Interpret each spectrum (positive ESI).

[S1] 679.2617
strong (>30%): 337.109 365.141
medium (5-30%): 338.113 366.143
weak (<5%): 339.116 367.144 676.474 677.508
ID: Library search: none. Ranked ion formulas (unconfirmed): C37H40N2NaO9+ 0.09. It comes off at 10.3 min.

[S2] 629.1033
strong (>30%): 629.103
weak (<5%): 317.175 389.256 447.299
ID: Reads as inorganic or metal-containing ion. A better scan would help confirm this. It comes off at 10.7 min.

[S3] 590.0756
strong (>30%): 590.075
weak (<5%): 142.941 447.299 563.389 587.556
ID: Reads as inorganic or metal-containing ion. A better scan would help confirm this. It comes off at 10.2 min.

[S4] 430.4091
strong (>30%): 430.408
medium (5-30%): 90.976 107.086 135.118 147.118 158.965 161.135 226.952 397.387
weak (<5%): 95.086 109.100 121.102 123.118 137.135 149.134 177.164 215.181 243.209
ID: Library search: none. No formula scored well. Fragments with one fitting formula: 123.118 C9H15+, 107.086 C8H11+, 95.086 C7H11+. It comes off at 10.8 min.

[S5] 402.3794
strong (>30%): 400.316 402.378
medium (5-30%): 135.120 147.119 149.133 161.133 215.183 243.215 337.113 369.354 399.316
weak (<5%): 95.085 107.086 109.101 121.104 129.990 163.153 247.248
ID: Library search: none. No formula scored well. Fragments with one fitting formula: 161.133 C12H17+, 149.133 C11H17+, 109.101 C8H13+, 107.086 C8H11+, 95.085 C7H11+. It comes off at 10.3 min.

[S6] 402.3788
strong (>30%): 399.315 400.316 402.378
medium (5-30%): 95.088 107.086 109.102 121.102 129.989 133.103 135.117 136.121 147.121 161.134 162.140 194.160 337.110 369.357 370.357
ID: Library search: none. No formula scored well. Fragments with one fitting formula: 135.117 C10H15+, 109.102 C8H13+, 107.086 C8H11+. It comes off at 10.4 min.

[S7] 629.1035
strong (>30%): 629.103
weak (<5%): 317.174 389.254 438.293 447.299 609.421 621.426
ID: Reads as inorganic or metal-containing ion. A better scan would help confirm this. It comes off at 10.7 min.

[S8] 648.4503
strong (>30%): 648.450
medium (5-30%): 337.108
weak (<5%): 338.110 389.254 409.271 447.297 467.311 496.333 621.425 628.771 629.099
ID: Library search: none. Ranked ion formulas (unconfirmed): C34H68NO6P2+ 0.14. It comes off at 10.9 min.

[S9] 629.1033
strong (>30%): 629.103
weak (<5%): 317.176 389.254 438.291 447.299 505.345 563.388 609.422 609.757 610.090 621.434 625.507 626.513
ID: Reads as inorganic or metal-containing ion. A better scan would help confirm this. It comes off at 10.6 min.

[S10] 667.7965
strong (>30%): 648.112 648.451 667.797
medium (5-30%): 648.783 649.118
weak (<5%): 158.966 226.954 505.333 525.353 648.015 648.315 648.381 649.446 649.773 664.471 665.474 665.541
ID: Reads as inorganic or metal-containing ion. A better scan would help confirm this. It comes off at 11.1 min.

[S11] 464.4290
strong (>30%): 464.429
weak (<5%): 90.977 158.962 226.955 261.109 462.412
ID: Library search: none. Ranked ion formulas (unconfirmed): C33H54N+ 0.19. It comes off at 10.9 min.

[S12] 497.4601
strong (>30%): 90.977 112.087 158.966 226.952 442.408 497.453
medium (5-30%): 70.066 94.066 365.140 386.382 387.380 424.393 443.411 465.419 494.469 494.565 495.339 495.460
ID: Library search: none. No formula scored well. Fragments with one fitting formula: 94.066 C6H8N+, 70.066 C4H8N+. Often a marker: 70.066 (proline immonium); isomers are possible. It comes off at 11.1 min.

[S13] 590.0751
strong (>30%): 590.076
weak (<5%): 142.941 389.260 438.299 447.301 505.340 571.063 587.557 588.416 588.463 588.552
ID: Reads as inorganic or metal-containing ion. A better scan would help confirm this. It comes off at 10.2 min.

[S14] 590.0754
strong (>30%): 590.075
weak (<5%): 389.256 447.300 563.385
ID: Reads as inorganic or metal-containing ion. A better scan would help confirm this. It comes off at 10.2 min.

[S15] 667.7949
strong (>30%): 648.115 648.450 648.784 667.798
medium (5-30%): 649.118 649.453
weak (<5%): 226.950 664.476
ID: Reads as inorganic or metal-containing ion. A better scan would help confirm this. It comes off at 11.1 min.

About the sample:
Sample origin: Homo sapiens
Acquired on: impact
Clinical group: healthy
Extract: methanol-water (1:1)
Material: feces
Method: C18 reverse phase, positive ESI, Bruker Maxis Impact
Title: SEED Grants - - Fecal
MassIVE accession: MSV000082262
